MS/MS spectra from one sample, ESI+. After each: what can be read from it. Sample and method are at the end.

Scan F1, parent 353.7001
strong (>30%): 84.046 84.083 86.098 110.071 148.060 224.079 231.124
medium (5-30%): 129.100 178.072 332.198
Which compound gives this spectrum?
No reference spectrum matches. No formula scored well. Small ions: 110.071 C5H8N3+. Possible markers: 110.071 (histidine immonium). Retention time: 133 s.

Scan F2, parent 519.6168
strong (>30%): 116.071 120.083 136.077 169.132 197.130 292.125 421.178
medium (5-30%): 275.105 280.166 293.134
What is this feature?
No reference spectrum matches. No formula scored well. Small ions: 116.071 C5H10NO2+. Retention time: 166 s.

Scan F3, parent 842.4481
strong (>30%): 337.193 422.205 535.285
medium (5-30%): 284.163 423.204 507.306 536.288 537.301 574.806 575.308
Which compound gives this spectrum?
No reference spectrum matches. No formula scored well. Retention time: 170 s.

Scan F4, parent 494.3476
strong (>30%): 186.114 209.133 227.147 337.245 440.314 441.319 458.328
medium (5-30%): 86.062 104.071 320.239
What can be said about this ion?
Likely formula C28H47NO6 ([M+H]+, ion C28H48NO6+). Retention time: 262 s.

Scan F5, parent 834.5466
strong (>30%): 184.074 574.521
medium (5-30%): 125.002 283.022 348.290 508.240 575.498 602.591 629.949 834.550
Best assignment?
Best ion formula, uncertain: C41H82NNaO12P+. This ion alone may not settle the call. Retention time: 368 s.

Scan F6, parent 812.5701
strong (>30%): 552.537 [C35H70NO3+]
medium (5-30%): 326.307 [C20H40NO2+] 534.522 552.481 [C30H67NO5P+] 553.539 554.542
weak (<5%): 95.087 [C7H11+] 184.076 266.284 555.544
What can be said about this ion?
Likely formula C41H82NO12P ([M+H]+, ion C41H83NO12P+). Retention time: 369 s.

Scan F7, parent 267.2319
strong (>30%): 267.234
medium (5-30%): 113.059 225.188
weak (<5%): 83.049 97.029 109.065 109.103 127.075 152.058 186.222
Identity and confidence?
Likely formula C17H30O2 ([M+H]+, ion C17H31O2+). Retention time: 389 s.

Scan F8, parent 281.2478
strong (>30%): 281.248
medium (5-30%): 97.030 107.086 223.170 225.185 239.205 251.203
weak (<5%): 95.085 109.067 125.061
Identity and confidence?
Likely formula C18H32O2 ([M+H]+, ion C18H33O2+). Retention time: 395 s.

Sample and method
Sample origin: Bacteroides fragilis
MS platform: maXis
Study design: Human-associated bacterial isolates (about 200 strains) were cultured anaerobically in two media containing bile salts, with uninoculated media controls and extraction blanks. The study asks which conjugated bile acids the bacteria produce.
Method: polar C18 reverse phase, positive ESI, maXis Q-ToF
Time: 72 h anaerobic incubation
Material: bacterial culture
Extract: methanol
Medium: fecal culture medium with bile salts
Strain: Bacteroides fragilis CL05T00C42
Project: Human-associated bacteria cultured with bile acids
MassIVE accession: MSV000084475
